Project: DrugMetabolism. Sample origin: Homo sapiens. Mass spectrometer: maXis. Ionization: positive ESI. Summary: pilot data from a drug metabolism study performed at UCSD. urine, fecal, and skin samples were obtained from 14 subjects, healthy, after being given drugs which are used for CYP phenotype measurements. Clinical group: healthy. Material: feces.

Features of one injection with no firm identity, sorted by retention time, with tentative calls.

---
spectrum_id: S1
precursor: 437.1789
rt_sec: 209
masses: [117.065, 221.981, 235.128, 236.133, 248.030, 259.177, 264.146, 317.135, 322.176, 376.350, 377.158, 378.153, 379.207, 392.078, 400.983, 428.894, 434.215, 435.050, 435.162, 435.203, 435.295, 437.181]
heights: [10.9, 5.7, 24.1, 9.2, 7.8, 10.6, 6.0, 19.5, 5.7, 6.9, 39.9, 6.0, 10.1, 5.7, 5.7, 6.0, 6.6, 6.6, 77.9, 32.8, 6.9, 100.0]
Ion formula probably C20H30NaO9+. This scan alone may not settle the call.

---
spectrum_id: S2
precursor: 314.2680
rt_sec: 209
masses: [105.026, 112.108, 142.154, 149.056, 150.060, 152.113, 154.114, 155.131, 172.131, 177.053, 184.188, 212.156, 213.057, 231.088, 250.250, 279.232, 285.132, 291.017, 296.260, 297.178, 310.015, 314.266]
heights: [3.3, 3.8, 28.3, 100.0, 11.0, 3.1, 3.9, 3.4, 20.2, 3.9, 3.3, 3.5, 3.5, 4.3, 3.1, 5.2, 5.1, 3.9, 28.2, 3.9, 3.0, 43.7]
Composition C18H36NO3+; not identified further. This scan alone may not settle the call. Some main peaks are unassigned, so the spectrum may be mixed.

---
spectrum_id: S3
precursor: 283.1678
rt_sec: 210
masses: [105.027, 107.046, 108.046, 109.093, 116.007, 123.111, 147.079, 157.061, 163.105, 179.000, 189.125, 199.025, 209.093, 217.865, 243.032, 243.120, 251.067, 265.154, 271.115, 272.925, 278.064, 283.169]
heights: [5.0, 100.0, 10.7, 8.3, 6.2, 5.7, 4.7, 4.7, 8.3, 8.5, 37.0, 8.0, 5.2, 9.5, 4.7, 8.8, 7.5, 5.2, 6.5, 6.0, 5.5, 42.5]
Ion formula probably C19H23O2+. This scan alone may not settle the call. Some main peaks are unassigned, so the spectrum may be mixed.

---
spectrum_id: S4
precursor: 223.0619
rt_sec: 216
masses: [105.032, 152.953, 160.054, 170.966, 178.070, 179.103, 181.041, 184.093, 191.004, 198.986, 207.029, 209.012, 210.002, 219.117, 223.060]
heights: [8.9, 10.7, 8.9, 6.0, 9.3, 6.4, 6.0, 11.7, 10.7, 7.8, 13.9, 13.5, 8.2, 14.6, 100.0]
Likely siloxane background ion. This scan alone may not settle the call.

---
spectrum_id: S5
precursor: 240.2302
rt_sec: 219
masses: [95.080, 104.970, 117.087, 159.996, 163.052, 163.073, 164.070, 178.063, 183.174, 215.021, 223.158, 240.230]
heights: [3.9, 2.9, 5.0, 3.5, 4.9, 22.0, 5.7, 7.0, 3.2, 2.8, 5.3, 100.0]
Ion formula probably C15H30NO+. Possibly formed in the source.

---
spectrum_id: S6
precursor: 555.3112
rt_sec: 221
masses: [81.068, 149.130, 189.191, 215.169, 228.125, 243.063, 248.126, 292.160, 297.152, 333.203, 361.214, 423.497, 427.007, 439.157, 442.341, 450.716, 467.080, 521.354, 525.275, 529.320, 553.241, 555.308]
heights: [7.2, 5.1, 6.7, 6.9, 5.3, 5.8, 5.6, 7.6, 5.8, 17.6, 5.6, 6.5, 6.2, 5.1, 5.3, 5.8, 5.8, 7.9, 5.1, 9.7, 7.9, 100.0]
Ion formula probably C27H48NaO10+. Another ion of the same compound would help confirm this.

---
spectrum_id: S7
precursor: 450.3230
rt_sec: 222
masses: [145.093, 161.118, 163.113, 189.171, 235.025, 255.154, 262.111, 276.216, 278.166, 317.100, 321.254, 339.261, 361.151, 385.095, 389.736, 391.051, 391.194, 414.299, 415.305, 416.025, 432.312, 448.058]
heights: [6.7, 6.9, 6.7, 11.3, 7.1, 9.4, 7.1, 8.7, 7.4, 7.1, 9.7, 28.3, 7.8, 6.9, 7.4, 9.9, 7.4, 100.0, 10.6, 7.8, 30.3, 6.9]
assignment: [null, "C8H17O3+", "C11H15O+", null, null, null, null, "C14H30NO4+", null, null, "C24H33+", null, null, null, null, null, null, "C26H40NO3+ (2 H2O lost)", null, null, "C26H42NO4+ (H2O lost)", null]
Ion C26H44NO5+, likely [M+H]+ of C26H43NO5; structure open. Class: Steroids and steroid derivatives.
Candidates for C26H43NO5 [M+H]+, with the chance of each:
0.30 glycodeoxycholic acid, CC(CCC(=O)NCC(=O)O)C1CCC2C3CCC4CC(O)CCC4(C)C3CC(O)C12C
0.08 Glycohyodeoxycholic acid, CC(CCC(=O)NCC(=O)O)C1CCC2C3CC(O)C4CC(O)CCC4(C)C3CCC12C
0.62 other

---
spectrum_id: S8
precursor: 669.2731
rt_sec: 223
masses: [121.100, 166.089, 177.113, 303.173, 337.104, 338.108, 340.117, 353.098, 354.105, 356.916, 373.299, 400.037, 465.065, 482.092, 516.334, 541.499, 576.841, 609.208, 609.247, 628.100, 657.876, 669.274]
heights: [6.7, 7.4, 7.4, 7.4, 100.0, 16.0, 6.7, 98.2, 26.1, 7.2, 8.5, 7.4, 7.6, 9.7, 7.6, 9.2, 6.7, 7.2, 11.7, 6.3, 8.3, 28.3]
Neutral losses: C2H4O2 to 609.247. No formula scored well. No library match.

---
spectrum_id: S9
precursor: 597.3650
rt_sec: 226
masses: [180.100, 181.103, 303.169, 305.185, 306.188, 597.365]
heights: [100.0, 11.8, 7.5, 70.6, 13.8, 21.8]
assignment: [null, null, "C17H23N2O3+", "C17H25N2O3+", null, "precursor"]
Likely Stercobilinogen, CCC1C(=O)NC(Cc2[nH]c(Cc3[nH]c(CC4NC(=O)C(C)C4CC)c(C)c3CCC(=O)O)c(CCC(=O)O)c2C)C1C (C33H48N4O6, [M+H]+). Class: Tetrapyrroles and derivatives.
Candidates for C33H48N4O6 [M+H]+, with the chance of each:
0.72 Stercobilinogen, CCC1C(=O)NC(Cc2[nH]c(Cc3[nH]c(CC4NC(=O)C(C)C4CC)c(C)c3CCC(=O)O)c(CCC(=O)O)c2C)C1C
0.28 other

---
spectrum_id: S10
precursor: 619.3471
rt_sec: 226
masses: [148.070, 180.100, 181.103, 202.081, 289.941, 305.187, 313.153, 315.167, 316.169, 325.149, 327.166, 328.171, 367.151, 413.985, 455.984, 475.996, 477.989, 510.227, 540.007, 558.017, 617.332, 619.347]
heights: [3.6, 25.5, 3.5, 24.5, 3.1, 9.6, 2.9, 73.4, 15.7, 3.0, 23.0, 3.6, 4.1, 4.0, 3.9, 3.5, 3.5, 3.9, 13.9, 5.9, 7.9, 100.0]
assignment: ["C4H10N3O3+", null, null, null, null, null, null, null, null, null, null, null, null, null, null, null, null, null, null, null, null, "precursor"]
[M+Na]+ of C33H48N4O6; best candidate, uncertain: Stercobilinogen, CCC1C(=O)NC(Cc2[nH]c(Cc3[nH]c(CC4NC(=O)C(C)C4CC)c(C)c3CCC(=O)O)c(CCC(=O)O)c2C)C1C.
Candidates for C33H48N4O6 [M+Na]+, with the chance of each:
0.69 Stercobilinogen, CCC1C(=O)NC(Cc2[nH]c(Cc3[nH]c(CC4NC(=O)C(C)C4CC)c(C)c3CCC(=O)O)c(CCC(=O)O)c2C)C1C
0.31 other

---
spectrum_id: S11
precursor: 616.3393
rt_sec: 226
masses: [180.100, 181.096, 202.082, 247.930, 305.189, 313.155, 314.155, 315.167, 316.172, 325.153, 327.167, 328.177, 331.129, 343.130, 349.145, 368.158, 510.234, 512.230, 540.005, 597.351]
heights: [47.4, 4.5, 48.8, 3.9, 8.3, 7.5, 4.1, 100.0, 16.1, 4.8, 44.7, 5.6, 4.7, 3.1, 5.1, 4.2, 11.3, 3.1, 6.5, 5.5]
assignment: ["C10H14NO2+", null, null, null, "C22H25O+", "C23H21O+", null, null, null, null, null, "C16H26NO6+", "C22H19O3+", null, "C15H25O9+", null, null, null, null, null]
Ion formula probably C30H50NO12+. Another ion of the same compound would help confirm this.

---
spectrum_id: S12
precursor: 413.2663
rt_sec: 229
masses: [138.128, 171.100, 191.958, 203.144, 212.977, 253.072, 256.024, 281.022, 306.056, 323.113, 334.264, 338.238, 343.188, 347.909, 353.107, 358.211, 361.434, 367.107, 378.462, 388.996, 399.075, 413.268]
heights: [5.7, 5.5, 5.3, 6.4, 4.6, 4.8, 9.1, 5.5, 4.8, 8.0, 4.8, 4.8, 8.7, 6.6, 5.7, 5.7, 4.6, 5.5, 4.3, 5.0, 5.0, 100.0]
Ion formula probably C24H38NaO4+. This scan alone may not settle the call.

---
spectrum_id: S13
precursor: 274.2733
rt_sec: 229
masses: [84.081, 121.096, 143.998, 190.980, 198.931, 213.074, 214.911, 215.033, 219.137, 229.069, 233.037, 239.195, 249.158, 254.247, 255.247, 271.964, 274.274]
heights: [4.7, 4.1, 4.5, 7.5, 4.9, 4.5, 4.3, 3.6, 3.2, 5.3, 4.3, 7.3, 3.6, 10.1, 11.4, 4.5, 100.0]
Ion formula probably C16H36NO2+. This scan alone may not settle the call.

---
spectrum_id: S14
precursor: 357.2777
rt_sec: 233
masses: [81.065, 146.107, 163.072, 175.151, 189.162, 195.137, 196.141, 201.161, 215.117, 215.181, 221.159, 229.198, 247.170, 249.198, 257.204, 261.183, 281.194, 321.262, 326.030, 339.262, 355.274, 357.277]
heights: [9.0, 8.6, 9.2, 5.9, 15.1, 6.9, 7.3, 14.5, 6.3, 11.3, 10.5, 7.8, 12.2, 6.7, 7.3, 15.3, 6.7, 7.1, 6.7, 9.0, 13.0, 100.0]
Composition C24H37O2+; not identified further. This scan alone may not settle the call.

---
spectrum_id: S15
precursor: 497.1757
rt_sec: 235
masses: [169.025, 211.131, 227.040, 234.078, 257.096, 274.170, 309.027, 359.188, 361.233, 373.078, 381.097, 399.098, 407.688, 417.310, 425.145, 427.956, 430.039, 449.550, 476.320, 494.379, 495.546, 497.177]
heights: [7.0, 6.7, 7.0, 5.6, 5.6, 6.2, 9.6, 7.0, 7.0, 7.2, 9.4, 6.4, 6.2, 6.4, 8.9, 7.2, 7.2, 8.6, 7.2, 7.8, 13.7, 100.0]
Ion formula probably C25H30NaO9+. This scan alone may not settle the call.

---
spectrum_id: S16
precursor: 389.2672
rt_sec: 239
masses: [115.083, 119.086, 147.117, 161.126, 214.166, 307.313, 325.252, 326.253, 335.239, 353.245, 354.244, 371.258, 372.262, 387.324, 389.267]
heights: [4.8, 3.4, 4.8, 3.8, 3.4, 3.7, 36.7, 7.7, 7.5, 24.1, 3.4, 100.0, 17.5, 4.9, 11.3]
assignment: [null, null, "C11H15+", null, null, null, "C23H33O+ (CH2O2 + H2O lost)", null, null, "C24H33O2+ (2 H2O lost)", null, "C24H35O3+ (H2O lost)", null, null, "precursor"]
Tentatively 3,12-Diketocholanic acid, CC(CCC(=O)O)C1CCC2C3CCC4CC(=O)CCC4(C)C3CC(=O)C12C or a related isomer (C24H36O4, [M+H]+). Class: Steroids and steroid derivatives.
Candidates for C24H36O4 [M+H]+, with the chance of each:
0.32 3,12-Diketocholanic acid, CC(CCC(=O)O)C1CCC2C3CCC4CC(=O)CCC4(C)C3CC(=O)C12C
0.05 7,12-Dioxo-5beta-cholan-24-oic acid, CC(CCC(=O)O)C1CCC2C3C(=O)CC4CCCCC4(C)C3CC(=O)C12C
0.63 other

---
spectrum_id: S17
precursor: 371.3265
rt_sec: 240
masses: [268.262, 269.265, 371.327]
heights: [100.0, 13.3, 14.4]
assignment: ["C17H34NO+", null, "precursor"]
Ion formula probably C21H43N2O3+.

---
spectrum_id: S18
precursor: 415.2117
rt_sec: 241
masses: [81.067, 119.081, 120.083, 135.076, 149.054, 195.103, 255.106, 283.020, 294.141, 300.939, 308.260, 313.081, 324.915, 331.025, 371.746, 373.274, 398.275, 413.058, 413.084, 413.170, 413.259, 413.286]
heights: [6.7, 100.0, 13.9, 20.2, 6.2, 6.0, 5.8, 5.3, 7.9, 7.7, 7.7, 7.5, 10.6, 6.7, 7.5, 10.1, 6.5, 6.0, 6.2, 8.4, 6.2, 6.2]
Ion C24H31O6+, likely [M+H]+ of C24H30O6; structure open. Some main peaks are unassigned, so the spectrum may be mixed.

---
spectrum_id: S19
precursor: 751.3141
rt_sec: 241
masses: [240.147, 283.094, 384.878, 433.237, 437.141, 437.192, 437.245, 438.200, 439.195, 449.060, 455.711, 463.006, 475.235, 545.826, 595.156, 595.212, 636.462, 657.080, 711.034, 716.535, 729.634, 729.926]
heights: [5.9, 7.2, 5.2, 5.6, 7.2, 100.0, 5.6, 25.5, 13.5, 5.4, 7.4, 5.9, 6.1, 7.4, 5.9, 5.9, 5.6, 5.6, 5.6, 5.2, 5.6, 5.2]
Candidate ion formulas, none certain: C44H47O11+, score 0.19. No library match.

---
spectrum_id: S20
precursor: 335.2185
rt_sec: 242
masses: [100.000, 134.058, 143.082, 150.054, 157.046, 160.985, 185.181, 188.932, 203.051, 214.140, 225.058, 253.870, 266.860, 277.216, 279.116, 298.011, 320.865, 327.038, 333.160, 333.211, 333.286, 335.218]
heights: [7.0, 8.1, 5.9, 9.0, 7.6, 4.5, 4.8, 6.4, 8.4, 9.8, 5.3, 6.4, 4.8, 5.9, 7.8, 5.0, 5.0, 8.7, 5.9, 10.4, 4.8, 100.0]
Ion formula probably C18H32NaO4+. This scan alone may not settle the call.

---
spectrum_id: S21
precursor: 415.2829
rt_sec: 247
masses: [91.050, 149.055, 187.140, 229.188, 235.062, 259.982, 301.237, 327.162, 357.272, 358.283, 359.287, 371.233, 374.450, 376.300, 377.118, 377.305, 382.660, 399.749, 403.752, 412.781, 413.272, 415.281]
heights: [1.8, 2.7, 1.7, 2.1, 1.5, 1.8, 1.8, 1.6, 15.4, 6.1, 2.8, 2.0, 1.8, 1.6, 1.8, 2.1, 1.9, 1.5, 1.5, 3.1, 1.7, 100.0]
assignment: [null, "C7H10NaO2+", null, null, null, null, "C17H33O4+", null, "C22H38NaO2+ (C2H2O2 lost)", null, null, null, null, null, null, null, null, null, null, null, null, "precursor"]
Ion formula probably C24H40NaO4+. Class: Steroids and steroid derivatives. This scan alone may not settle the call.

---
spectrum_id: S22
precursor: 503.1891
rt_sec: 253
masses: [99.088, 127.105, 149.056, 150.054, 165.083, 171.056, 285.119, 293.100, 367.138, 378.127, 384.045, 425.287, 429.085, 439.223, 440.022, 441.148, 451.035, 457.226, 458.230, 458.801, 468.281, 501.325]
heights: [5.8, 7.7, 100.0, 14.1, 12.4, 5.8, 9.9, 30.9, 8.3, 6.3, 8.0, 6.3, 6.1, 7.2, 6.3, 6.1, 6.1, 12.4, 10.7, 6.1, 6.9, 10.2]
Ion formula probably C26H31O10+. This scan alone may not settle the call. Some main peaks are unassigned, so the spectrum may be mixed.
